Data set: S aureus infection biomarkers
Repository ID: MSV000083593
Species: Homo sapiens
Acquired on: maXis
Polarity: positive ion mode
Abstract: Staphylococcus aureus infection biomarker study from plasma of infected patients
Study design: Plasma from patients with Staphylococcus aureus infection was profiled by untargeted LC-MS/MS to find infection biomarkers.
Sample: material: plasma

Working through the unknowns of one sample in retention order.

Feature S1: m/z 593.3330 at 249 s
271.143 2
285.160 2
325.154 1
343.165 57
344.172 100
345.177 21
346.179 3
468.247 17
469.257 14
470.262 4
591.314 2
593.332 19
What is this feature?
Ion C33H45N4O6+, likely [M+H]+ of C33H44N4O6; structure open. Class: Tetrapyrroles and derivatives.
Peak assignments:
- m/z 593.332 C33H45N4O6+ precursor
- m/z 469.257 C28H37O6+
- m/z 468.247 C26H34N3O5+
- m/z 344.172 C19H24N2O4+•
- m/z 343.165 C19H23N2O4+
Chance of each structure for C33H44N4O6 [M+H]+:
- CCC1=C(C)C(Cc2[nH]c(C=C3N=C(CC4NC(=O)C(C)C4CC)C(C)=C3CCC(=O)O)c(CCC(=O)O)c2C)NC1=O (in silico): 0.16
- none of these: 0.84

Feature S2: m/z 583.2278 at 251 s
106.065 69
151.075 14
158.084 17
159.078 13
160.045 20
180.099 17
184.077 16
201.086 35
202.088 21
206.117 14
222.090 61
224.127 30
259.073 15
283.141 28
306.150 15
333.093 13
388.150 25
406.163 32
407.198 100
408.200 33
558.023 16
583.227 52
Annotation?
[M+H]+ of C30H34N2O10; probably COc1ccccc1OCCNCC(COc1cccc2[nH]c3ccccc3c12)OC1OC(C(=O)O)C(O)C(O)C1O or a near isomer.
Peak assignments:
- m/z 583.227 C30H35N2O10+ precursor
- m/z 407.198 C24H27N2O4+
- m/z 388.150 C21H24O7+•
- m/z 333.093 C12H17N2O9+
- m/z 306.150 C20H20NO2+
- m/z 283.141 C11H23O8+
- m/z 224.127 C12H18NO3+
- m/z 222.090 C15H12NO+
- m/z 206.117 C12H16NO2+
- m/z 201.086 C8H13N2O4+
- m/z 184.077 C12H10NO+
- m/z 158.084 C10H10N2+•
- m/z 151.075 C9H11O2+
- m/z 106.065 C7H8N+
Chance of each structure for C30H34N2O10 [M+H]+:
- COc1ccccc1OCCNCC(COc1cccc2[nH]c3ccccc3c12)OC1OC(C(=O)O)C(O)C(O)C1O: 0.47
- COc1ccccc1OCCN(CC(O)COc1cccc2[nH]c3ccccc3c12)C1OC(C(=O)O)C(O)C(O)C1O: 0.09
- COc1ccccc1OCCNCC(O)COc1cccc2c1c1ccccc1n2C1OC(C(=O)O)C(O)C(O)C1O (in silico): 0.04
- none of these: 0.40

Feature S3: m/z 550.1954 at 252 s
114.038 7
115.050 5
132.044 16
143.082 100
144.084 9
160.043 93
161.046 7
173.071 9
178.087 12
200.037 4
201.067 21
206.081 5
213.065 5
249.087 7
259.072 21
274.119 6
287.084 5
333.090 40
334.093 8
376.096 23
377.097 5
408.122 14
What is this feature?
Tentatively CCN1CCN(C(=O)NC(C(=O)NC(C(=O)OC)C2NC(C(=O)O)C(C)(C)S2)c2ccccc2)C(=O)C1=O or a related isomer (C24H31N5O8S, [M+H]+). Class: Carboxylic acids and derivatives.
Peak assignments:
- m/z 408.122 C18H22N3O6S+
- m/z 376.096 C17H18N3O5S+
- m/z 333.090 C16H17N2O4S+
- m/z 249.087 C12H13N2O4+
- m/z 206.081 C11H12NO3+
- m/z 178.087 C10H12NO2+
- m/z 173.071 C10H9N2O+
- m/z 160.043 C6H10NO2S+
- m/z 143.082 C6H11N2O2+
- m/z 132.044 C8H6NO+
- m/z 115.050 C4H7N2O2+
- m/z 114.038 C5H8NS+
Chance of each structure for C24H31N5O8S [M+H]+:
- CCN1CCN(C(=O)NC(C(=O)NC(C(=O)OC)C2NC(C(=O)O)C(C)(C)S2)c2ccccc2)C(=O)C1=O: 0.64
- none of these: 0.36

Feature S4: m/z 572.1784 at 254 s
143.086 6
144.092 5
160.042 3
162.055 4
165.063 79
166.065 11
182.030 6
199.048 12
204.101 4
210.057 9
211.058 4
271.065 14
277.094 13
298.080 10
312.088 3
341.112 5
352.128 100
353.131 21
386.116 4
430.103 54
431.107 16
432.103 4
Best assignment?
Tentatively CCN1CCN(C(=O)NC(C(=O)NC(C(=O)OC)C2NC(C(=O)O)C(C)(C)S2)c2ccccc2)C(=O)C1=O or a related isomer (C24H31N5O8S, [M+Na]+).
Peak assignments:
- m/z 210.057 C10H12NO2S+
- m/z 143.086 C11H11+
Chance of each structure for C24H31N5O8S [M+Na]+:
- CCN1CCN(C(=O)NC(C(=O)NC(C(=O)OC)C2NC(C(=O)O)C(C)(C)S2)c2ccccc2)C(=O)C1=O: 0.55
- none of these: 0.45

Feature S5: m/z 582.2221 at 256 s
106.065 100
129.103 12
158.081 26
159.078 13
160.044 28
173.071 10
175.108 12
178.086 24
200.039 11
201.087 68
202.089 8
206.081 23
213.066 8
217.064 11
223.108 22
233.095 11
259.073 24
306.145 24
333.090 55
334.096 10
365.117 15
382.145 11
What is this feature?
Best ion formula, uncertain: C25H36N5O9S+.
Peak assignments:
- m/z 365.117 C17H21N2O5S+
- m/z 333.090 C16H17N2O4S+
- m/z 306.145 C15H20N3O4+
- m/z 259.073 C13H11N2O4+
- m/z 233.095 C9H17N2O3S+
- m/z 223.108 C11H15N2O3+
- m/z 206.081 C11H12NO3+
- m/z 201.087 C8H13N2O4+
- m/z 178.086 C10H12NO2+
- m/z 175.108 C7H15N2O3+
- m/z 173.071 C10H9N2O+
- m/z 160.044 C6H10NO2S+
- m/z 158.081 C7H12NO3+
- m/z 129.103 C6H13N2O+
- m/z 106.065 C7H8N+

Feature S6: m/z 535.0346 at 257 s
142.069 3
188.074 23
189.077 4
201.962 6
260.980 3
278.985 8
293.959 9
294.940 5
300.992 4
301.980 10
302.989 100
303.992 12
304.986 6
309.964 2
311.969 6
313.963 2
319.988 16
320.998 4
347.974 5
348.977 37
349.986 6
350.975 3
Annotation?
Formula candidates: C14H21N2O16P2+ 0.09.

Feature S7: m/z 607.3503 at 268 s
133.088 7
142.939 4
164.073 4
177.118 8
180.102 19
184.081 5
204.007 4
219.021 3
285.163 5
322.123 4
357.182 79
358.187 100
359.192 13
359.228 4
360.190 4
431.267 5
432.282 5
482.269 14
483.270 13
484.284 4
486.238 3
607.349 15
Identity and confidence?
Ion C34H47N4O6+, likely [M+H]+ of C34H46N4O6; structure open. Class: Tetrapyrroles and derivatives. A better scan would help confirm this.
Peak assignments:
- m/z 607.349 C34H47N4O6+ precursor
- m/z 482.269 C32H36NO3+
- m/z 359.228 C16H31N4O5+
- m/z 357.182 C20H25N2O4+
- m/z 285.163 C22H21+
- m/z 184.081 C5H14NO6+
- m/z 180.102 C10H14NO2+
Chance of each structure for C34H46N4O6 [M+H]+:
- CCC1=C(C)C(C(C)c2[nH]c(Cc3[nH]c(CC4NC(=O)C(C)=C4CC)c(C)c3CCC(=O)O)c(CCC(=O)O)c2C)NC1=O: 0.08
- C=CC1=C(C)C(Cc2[nH]c(CC3N=C(CC4NC(=O)C(C)C4CC)C(C)=C3CCC(=O)O)c(CCC(=O)OC)c2C)NC1=O (in silico): 0.03
- none of these: 0.89

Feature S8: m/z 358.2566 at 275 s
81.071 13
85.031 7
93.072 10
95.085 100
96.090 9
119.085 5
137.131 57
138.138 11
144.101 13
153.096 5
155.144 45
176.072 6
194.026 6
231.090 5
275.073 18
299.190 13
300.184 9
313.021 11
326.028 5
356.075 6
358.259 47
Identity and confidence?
Best ion formula, uncertain: C19H36NO5+. A better scan would help confirm this.
Peak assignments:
- m/z 358.259 C19H36NO5+ precursor
- m/z 155.144 C10H19O+
- m/z 144.101 C7H14NO2+
- m/z 119.085 C9H11+
- m/z 95.085 C7H11+
- m/z 81.071 C6H9+

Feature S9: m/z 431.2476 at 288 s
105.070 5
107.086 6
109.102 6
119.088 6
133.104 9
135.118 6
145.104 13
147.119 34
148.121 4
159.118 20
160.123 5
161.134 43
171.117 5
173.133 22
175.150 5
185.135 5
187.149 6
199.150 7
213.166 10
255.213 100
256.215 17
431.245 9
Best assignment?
Fragments with one fitting formula: 173.133 C13H17+, 135.118 C10H15+, 109.102 C8H13+, 107.086 C8H11+, 105.070 C8H9+.

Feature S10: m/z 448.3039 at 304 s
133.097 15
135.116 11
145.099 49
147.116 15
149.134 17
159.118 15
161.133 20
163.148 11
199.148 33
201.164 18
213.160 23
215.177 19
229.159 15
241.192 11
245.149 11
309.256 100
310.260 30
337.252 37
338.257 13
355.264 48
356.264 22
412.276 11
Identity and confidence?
Fragments with one fitting formula: 163.148 C12H19+, 161.133 C12H17+, 149.134 C11H17+.

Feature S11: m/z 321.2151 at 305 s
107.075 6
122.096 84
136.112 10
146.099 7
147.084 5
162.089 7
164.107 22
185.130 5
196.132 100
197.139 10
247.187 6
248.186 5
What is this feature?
Ion C18H29N2O3+, likely [M+H]+ of C18H28N2O3; structure open.
Peak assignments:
- m/z 196.132 C11H18NO2+
- m/z 164.107 C10H14NO+
- m/z 136.112 C9H14N+
- m/z 122.096 C8H12N+

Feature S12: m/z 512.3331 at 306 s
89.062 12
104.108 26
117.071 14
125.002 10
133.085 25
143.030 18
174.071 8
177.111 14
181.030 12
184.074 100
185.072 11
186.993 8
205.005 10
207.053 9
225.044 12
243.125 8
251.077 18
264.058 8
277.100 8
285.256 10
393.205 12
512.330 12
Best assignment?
Ion C24H51NO8P+, likely [M+H]+ of C24H50NO8P; structure open. Class: Glycerophospholipids.
Peak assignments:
- m/z 512.330 C24H51NO8P+ precursor
- m/z 285.256 C21H33+
- m/z 184.074 C5H15NO4P+
- m/z 177.111 C8H17O4+
- m/z 133.085 C6H13O3+
- m/z 117.071 C9H9+

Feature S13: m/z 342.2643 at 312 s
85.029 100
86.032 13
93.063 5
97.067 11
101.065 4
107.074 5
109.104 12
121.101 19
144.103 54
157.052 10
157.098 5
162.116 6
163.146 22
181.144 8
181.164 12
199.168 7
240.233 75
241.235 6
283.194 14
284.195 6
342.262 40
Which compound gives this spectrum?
Best ion formula, uncertain: C19H36NO4+. A better scan would help confirm this.

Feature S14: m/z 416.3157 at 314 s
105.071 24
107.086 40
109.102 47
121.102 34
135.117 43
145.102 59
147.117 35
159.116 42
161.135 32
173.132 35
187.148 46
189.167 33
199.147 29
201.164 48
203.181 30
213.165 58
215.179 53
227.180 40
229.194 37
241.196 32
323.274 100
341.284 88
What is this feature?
Tentatively Glycolithocholic acid, CC(CCC(=O)NCC(=O)O)C1CCC2C3CCC4CC(O)CCC4(C)C3CCC12C or a related isomer (C26H43NO4, [M+H-H2O]+). Class: Steroids and steroid derivatives.
Peak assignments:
- m/z 341.284 C24H37O+ (loss of C2H5NO2)
- m/z 323.274 C24H35+ (loss of C2H7NO3)
- m/z 241.196 C18H25+
- m/z 229.194 C17H25+
- m/z 227.180 C17H23+
- m/z 215.179 C16H23+
- m/z 203.181 C15H23+
- m/z 201.164 C15H21+
- m/z 187.148 C14H19+
- m/z 173.132 C13H17+
- m/z 159.116 C12H15+
- m/z 147.117 C11H15+
- m/z 145.102 C11H13+
- m/z 135.117 C10H15+
- m/z 109.102 C8H13+
- m/z 107.086 C8H11+
- m/z 105.071 C8H9+

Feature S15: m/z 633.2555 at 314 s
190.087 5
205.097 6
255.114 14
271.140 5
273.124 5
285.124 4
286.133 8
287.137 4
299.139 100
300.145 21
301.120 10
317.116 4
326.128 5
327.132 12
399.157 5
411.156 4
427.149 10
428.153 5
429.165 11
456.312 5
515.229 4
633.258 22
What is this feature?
Best ion formula, uncertain: C33H37N4O9+.
Peak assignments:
- m/z 633.258 C33H37N4O9+ precursor
- m/z 429.165 C22H25N2O7+
- m/z 411.156 C22H23N2O6+
- m/z 327.132 C18H19N2O4+
- m/z 326.128 C21H16N3O+
- m/z 301.120 C16H17N2O4+
- m/z 299.139 C17H19N2O3+
- m/z 286.133 C19H16N3+
- m/z 273.124 C15H17N2O3+
- m/z 255.114 C15H15N2O2+
- m/z 205.097 C11H13N2O2+
- m/z 190.087 C11H12NO2+

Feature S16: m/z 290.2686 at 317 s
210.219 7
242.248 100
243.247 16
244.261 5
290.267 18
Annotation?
Best ion formula, uncertain: C16H36NO3+.
Peak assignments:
- m/z 290.267 C16H36NO3+ precursor
- m/z 242.248 C15H32NO+ (loss of CH4O2)

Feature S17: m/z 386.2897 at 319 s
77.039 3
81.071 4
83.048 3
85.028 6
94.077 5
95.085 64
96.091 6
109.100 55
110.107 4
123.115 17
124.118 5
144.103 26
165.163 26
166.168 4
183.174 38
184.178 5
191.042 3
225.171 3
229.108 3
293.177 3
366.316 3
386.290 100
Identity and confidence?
Ion C21H40NO5+, likely [M+H]+ of C21H39NO5; structure open.
Peak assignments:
- m/z 386.290 C21H40NO5+ precursor
- m/z 229.108 C11H17O5+
- m/z 183.174 C12H23O+
- m/z 165.163 C12H21+
- m/z 144.103 C7H14NO2+
- m/z 109.100 C8H13+
- m/z 95.085 C7H11+
- m/z 85.028 C4H5O2+
- m/z 83.048 C5H7O+
- m/z 77.039 C6H5+

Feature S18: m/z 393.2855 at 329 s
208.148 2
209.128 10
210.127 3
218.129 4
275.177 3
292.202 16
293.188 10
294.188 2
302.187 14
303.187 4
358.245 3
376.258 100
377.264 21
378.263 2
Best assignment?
[M+NH4]+ of C21H33N3O3; best candidate, uncertain: CC(C)(C)C(=O)Nc1cc(NC(=O)C(C)(C)C)cc(NC(=O)C(C)(C)C)c1. Class: Benzene and substituted derivatives.
Peak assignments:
- m/z 376.258 C21H34N3O3+ (loss of NH3)
- m/z 302.187 C19H26O3+•
- m/z 292.202 C16H26N3O2+
- m/z 209.128 C11H17N2O2+
Chance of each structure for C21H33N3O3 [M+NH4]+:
- CC(C)(C)C(=O)Nc1cc(NC(=O)C(C)(C)C)cc(NC(=O)C(C)(C)C)c1: 0.67
- N-[3,5-bis(2-methylbutanoylamino)phenyl]-2-methylbutanamide, CCC(C)C(=O)Nc1cc(NC(=O)C(C)CC)cc(NC(=O)C(C)CC)c1: 0.05
- none of these: 0.28

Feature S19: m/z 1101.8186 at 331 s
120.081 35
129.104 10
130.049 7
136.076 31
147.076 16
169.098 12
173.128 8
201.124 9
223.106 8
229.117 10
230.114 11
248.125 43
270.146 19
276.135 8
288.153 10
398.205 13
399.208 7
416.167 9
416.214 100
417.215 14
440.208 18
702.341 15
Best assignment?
Fragments with one fitting formula: 147.076 C5H11N2O3+, 136.076 C8H10NO+, 120.081 C8H10N+. Possible markers: 136.076 (tyrosine immonium), 120.081 (phenylalanine immonium).

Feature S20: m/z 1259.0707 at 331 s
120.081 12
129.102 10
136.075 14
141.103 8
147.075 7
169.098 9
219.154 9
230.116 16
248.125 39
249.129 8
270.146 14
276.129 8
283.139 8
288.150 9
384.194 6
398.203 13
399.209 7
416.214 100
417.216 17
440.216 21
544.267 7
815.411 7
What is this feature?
Fragments with one fitting formula: 141.103 C7H13N2O+, 120.081 C8H10N+.

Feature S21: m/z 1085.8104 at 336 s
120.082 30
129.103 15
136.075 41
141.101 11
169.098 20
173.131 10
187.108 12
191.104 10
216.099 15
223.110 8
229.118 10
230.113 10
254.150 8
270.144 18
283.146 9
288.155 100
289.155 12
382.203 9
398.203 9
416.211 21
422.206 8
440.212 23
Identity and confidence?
Fragments with one fitting formula: 120.082 C8H10N+. Possible markers: 120.082 (phenylalanine immonium).

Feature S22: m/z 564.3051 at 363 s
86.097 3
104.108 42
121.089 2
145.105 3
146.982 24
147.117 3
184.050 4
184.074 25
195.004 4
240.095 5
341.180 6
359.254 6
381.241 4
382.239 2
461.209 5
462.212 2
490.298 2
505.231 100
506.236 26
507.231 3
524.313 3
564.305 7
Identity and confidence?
Probably LPC 20:5, C28H48NO7P, as [M+Na]+.
Peak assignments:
- m/z 564.305 C28H48NNaO7P+ precursor
- m/z 505.231 C25H39NaO7P+ (loss of C3H9N)
- m/z 359.254 C21H36NaO3+
- m/z 146.982 C2H5NaO4P+
- m/z 104.108 C5H14NO+
